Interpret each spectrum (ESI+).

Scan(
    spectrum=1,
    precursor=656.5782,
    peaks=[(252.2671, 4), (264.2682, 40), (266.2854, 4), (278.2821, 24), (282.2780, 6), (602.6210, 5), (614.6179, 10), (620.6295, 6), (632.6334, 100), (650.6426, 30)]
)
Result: Best ion formula, uncertain: C39H78NO6+. Much of the strong signal is not assigned to this ion. Observed at 8.9 min.

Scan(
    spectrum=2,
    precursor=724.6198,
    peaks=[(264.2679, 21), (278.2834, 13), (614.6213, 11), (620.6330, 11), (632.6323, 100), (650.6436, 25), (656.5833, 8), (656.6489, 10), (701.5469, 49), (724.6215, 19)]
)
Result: Best ion formula, uncertain: C47H82NO4+. A better scan would help confirm this. Observed at 8.9 min.

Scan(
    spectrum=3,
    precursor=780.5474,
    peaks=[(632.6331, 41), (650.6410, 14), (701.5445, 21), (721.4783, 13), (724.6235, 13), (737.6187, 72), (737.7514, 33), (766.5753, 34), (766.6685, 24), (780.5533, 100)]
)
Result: Best ion formula, uncertain: C44H79NO8P+. A better scan would help confirm this. Much of the strong signal is not assigned to this ion. Observed at 8.9 min.

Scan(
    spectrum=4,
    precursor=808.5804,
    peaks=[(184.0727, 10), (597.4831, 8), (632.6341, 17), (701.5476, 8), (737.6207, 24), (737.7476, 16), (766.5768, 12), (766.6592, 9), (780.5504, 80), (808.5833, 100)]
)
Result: Tentatively the lipid PC 36:2 (C44H84NO8P, [M+Na]+). Observed at 8.9 min.
Peaks:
  766.5768 C44H81NO7P+ (loss of H3NaO)
  780.5504 C42H80NNaO8P+ (loss of C2H4)
  808.5833 C44H84NNaO8P+ (precursor)

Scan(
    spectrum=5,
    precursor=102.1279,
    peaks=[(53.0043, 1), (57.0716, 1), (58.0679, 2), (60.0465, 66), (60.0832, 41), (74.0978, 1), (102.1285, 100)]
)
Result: Best ion formula, uncertain: C6H16N+. Observed at 8.9 min.

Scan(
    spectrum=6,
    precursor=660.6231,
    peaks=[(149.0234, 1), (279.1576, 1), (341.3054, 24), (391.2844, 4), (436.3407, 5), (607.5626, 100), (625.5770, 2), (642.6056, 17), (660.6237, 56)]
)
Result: Best ion formula, uncertain: C41H83NNaO3+. Another ion of the same compound would help confirm this. Observed at 8.9 min.

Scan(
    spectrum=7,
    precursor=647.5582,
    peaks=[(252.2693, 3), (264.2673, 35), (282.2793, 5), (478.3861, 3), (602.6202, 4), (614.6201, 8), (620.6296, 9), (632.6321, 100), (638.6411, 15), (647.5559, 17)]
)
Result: Composition C39H76NaO5+; not identified further. Another ion of the same compound would help confirm this. Much of the strong signal is not assigned to this ion. Observed at 9.0 min.

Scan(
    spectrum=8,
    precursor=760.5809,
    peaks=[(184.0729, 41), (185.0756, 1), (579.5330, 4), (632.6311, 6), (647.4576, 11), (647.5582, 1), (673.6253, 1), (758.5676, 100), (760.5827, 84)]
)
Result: Composition C42H83NO8P+; not identified further. Observed at 9.0 min.

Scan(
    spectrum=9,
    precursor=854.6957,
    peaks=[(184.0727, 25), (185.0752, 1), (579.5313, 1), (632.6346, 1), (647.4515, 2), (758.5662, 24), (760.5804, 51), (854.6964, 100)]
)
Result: Best ion formula, uncertain: C50H97NO7P+. Observed at 9.0 min.

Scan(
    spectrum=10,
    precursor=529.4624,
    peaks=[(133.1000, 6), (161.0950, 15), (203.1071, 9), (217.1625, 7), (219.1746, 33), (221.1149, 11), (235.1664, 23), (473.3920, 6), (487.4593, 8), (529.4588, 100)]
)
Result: Ion C35H61O3+, likely [M+H]+ of C35H60O3; structure open. A better scan would help confirm this. Observed at 9.0 min.
Ranked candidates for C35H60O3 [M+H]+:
  0.37 CCCCCCCCCCCCCCCCCCOC(=O)C=Cc1cc(C(C)(C)C)c(O)c(C(C)(C)C)c1
  0.63 other
Peaks:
  133.1000 C10H13+
  161.0950 C11H13O+
  203.1071 C13H15O2+
  219.1746 C15H23O+
  529.4588 C35H61O3+ (precursor)

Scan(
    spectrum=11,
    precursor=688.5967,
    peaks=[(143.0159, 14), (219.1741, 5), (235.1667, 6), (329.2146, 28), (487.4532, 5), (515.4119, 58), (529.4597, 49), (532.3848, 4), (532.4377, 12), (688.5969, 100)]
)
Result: Tentative formulas, best first: C42H78N3O4+ (score 0.19, explains 72%). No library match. Observed at 9.0 min.

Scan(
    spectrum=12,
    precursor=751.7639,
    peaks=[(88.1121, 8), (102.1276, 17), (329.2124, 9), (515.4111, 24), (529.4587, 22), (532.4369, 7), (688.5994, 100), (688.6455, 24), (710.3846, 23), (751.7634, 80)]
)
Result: Low-mass fragments fit 102.1276 C6H16N+, 88.1121 C5H14N+. No formula scored well. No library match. Observed at 9.0 min.

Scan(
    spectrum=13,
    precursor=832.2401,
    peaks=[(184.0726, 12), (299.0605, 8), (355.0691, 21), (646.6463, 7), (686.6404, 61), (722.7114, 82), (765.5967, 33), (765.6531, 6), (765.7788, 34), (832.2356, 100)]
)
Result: Reads as siloxane background ion. A better scan would help confirm this. Observed at 9.1 min.

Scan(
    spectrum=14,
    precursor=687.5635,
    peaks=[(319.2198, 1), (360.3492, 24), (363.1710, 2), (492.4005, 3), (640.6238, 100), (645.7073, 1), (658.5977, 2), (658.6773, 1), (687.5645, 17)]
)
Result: Best ion formula, uncertain: C45H76NaO3+. Another ion of the same compound would help confirm this. Much of the strong signal is not assigned to this ion. Observed at 9.2 min.

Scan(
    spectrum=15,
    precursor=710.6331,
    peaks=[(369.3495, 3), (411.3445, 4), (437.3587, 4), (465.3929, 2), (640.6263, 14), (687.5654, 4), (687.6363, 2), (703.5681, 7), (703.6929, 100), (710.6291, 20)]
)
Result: Best ion formula, uncertain: C43H84NO6+. A better scan would help confirm this. Much of the strong signal is not assigned to this ion. Observed at 9.2 min.

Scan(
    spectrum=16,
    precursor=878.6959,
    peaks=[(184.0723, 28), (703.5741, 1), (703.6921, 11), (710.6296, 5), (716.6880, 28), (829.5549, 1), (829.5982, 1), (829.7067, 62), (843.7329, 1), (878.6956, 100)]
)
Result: Best ion formula, uncertain: C52H97NO7P+. A better scan would help confirm this. Observed at 9.3 min.
Peaks:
  184.0723 C5H15NO4P+
  703.6921 C47H91O3+
  716.6880 C47H90NO3+
  878.6956 C52H97NO7P+ (precursor)

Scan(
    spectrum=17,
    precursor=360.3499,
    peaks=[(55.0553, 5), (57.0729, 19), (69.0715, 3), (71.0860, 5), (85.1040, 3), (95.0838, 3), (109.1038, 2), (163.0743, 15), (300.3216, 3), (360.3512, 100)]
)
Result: Low-mass fragments fit 71.0860 C5H11+. No formula scored well. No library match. Observed at 9.3 min.

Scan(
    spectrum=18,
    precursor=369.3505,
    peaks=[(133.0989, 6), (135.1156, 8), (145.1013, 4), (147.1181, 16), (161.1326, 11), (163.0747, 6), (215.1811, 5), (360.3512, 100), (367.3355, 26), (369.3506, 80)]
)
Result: Composition C27H45+; not identified further. A better scan would help confirm this. Observed at 9.3 min.

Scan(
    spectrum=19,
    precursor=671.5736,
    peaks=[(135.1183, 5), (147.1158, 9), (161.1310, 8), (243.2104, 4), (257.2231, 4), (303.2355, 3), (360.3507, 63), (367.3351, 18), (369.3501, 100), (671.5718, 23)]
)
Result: Tentatively the lipid CE 20:5 (C47H74O2, [M+H]+). Observed at 9.3 min.
Peaks:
  147.1158 C11H15+
  243.2104 C18H27+
  367.3351 C27H43+
  369.3501 C27H45+
  671.5718 C47H75O2+ (precursor)

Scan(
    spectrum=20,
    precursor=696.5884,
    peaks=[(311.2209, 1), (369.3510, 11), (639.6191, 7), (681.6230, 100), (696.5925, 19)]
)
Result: Best ion formula, uncertain: C45H78NO4+. A better scan would help confirm this. Much of the strong signal is not assigned to this ion. Observed at 9.3 min.

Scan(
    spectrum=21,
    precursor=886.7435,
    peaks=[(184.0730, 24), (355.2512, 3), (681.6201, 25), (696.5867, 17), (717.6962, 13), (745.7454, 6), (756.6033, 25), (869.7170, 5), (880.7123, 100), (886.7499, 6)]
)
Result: Best ion formula, uncertain: C55H100NO7+. A better scan would help confirm this. Much of the strong signal is not assigned to this ion. Observed at 9.3 min.

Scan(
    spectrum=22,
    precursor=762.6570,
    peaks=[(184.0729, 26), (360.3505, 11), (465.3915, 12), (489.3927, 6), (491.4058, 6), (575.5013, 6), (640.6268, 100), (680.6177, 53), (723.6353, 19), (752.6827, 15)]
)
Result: Best ion formula, uncertain: C47H88NO6+. Observed at 9.4 min.
Peaks:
  184.0729 C9H12O4+•
  465.3915 C29H53O4+
  489.3927 C31H53O4+
  491.4058 C31H55O4+
  575.5013 C37H67O4+
  640.6268 C40H82NO4+
  680.6177 C42H82NO5+ (loss of C5H6O)

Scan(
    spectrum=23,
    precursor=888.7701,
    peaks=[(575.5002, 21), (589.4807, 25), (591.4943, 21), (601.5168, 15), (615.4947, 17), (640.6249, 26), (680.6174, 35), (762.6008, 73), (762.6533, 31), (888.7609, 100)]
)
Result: Best ion formula, uncertain: C55H102NO7+. A better scan would help confirm this. Observed at 9.4 min.
Peaks:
  575.5002 C37H67O4+
  589.4807 C37H65O5+
  591.4943 C37H67O5+
  601.5168 C39H69O4+
  615.4947 C39H67O5+
  640.6249 C40H82NO4+
  680.6174 C42H82NO5+
  888.7609 C55H102NO7+ (precursor)

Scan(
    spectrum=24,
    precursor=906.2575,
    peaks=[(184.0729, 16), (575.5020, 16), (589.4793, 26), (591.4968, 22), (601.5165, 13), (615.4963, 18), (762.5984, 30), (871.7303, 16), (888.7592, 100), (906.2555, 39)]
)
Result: Reads as siloxane background ion. A better scan would help confirm this. Observed at 9.4 min.

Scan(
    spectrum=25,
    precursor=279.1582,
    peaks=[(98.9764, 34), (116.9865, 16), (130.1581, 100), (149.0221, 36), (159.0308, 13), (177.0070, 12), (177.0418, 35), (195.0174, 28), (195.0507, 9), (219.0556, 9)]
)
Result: Best ion formula, uncertain: C16H23O4+. Much of the strong signal is not assigned to this ion. Observed at 9.5 min.

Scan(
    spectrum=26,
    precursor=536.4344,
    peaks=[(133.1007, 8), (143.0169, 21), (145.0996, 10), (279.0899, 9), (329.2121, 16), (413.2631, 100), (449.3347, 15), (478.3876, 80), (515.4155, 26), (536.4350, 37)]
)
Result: Low-mass fragments fit 133.1007 C10H13+. No formula scored well. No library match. Observed at 9.5 min.

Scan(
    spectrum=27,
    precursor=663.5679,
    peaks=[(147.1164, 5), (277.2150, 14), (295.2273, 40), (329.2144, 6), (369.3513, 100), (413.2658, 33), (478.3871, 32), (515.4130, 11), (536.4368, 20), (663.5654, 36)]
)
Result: Ion C45H75O3+, likely [M+H]+ of C45H74O3; structure open. Likely class: Steroids and steroid derivatives. Observed at 9.5 min.
Peaks:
  147.1164 C11H15+
  277.2150 C18H29O2+
  295.2273 C18H31O3+
  369.3513 C27H45+
  663.5654 C45H75O3+ (precursor)

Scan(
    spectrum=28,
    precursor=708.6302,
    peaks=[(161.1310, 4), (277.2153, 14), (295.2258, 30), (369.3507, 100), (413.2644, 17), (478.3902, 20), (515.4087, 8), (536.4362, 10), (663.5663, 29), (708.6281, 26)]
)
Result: [M+NH4]+ of C47H78O3; a weak lead is CCCCCc1oc(CCCCCCCCC(=O)OC2CCC3(C)C(=CCC4C3CCC3(C)C(C(C)CCCC(C)C)CCC43)C2)c(C)c1C or something close to it. Observed at 9.5 min.
Ranked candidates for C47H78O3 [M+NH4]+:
  0.06 CCCCCc1oc(CCCCCCCCC(=O)OC2CCC3(C)C(=CCC4C3CCC3(C)C(C(C)CCCC(C)C)CCC43)C2)c(C)c1C
  0.06 CCCCCCc1cc(C)c(CCCCCCCCC(=O)OC2CCC3(C)C(=CCC4C3CCC3(C)C(C(C)CCCC(C)C)CCC43)C2)o1
  0.04 CCCc1oc(CCCCCCCCCCC(=O)OC2CCC3(C)C(=CCC4C3CCC3(C)C(C(C)CCCC(C)C)CCC43)C2)c(C)c1C
  0.84 other
Peaks:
  277.2153 C18H29O2+
  295.2258 C18H31O3+
  369.3507 C27H45+
  663.5663 C45H75O3+ (loss of C2H7N)
  708.6281 C47H82NO3+ (precursor)

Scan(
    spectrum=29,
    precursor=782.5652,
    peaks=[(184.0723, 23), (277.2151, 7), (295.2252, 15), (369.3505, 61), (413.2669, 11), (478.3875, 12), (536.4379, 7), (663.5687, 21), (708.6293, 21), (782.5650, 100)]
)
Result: Tentatively the lipid PC 34:1 (C42H82NO8P, [M+Na]+). Another ion of the same compound would help confirm this. Observed at 9.5 min.
Peaks:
  663.5687 C38H80O6P+
  782.5650 C42H82NNaO8P+ (precursor)

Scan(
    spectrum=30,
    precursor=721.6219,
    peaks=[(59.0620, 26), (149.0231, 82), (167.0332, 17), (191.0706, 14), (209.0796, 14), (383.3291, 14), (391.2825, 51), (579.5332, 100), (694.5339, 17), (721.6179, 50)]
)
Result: Tentative formulas, best first: C40H86N2O6P+ (score 0.11, explains 67%); C45H86O4P+ (score 0.10, explains 67%). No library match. Observed at 9.6 min.

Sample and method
Organism: Homo sapiens
Material: plasma
Data set: Metabolomics Workbench ST000668 - GNPS - Diet manipulation on the lipidome
